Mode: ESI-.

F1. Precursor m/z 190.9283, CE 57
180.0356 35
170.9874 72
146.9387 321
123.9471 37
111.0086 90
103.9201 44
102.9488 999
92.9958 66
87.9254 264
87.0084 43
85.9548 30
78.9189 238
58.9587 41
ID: Likely inorganic or metal-containing ion. Observed at 4.1 min.

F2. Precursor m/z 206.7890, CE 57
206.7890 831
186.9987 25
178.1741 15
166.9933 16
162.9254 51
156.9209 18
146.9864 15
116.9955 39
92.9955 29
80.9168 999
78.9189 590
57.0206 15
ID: Likely inorganic or metal-containing ion. Observed at 4.1 min.

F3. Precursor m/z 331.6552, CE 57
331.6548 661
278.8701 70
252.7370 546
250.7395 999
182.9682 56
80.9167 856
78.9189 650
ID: Likely inorganic or metal-containing ion. Observed at 4.1 min.

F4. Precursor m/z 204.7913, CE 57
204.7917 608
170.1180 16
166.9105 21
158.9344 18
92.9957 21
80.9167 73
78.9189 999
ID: Likely inorganic or metal-containing ion. Observed at 4.1 min.

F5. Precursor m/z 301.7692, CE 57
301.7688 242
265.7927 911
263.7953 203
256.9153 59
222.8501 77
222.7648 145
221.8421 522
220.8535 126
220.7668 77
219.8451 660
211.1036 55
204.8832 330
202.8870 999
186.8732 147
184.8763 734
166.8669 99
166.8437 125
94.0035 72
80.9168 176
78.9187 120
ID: Likely inorganic or metal-containing ion. Observed at 4.1 min.

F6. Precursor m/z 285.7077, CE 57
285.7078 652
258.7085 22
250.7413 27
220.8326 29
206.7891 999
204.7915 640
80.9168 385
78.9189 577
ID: Likely inorganic or metal-containing ion. Observed at 4.2 min.

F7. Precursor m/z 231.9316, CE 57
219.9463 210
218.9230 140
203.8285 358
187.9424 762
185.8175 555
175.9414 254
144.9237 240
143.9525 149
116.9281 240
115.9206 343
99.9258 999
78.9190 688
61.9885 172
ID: Likely inorganic or metal-containing ion. Observed at 4.2 min.

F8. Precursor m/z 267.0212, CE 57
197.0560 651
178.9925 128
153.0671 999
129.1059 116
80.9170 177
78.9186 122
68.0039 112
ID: C8H12ClN2O4S-; most likely C8H12N2O4S as [M+Cl]-. No structure assigned. Likely class: Carboxylic acids and derivatives. Another ion of the same compound would help confirm this. Observed at 4.2 min.

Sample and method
Organism: Homo sapiens
Acquired on: Thermo Q Exactive HF hybrid Orbitrap
Run details: material: A549 cells; treatment: mock infection (DMEM only); time: 4 days; strain: A549; genotype: Human
Dataset: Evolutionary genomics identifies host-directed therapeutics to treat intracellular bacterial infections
